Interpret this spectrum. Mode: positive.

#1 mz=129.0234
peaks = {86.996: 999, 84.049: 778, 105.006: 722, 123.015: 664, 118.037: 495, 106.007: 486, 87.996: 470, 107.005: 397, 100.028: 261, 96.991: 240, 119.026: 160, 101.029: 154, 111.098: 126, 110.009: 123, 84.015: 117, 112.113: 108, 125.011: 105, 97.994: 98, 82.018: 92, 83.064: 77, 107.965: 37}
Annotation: Precursor loses CO to 101.029. It comes off at 23 s.

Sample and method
Organism or sample type: Mus musculus
Instrument: maXis
Preparation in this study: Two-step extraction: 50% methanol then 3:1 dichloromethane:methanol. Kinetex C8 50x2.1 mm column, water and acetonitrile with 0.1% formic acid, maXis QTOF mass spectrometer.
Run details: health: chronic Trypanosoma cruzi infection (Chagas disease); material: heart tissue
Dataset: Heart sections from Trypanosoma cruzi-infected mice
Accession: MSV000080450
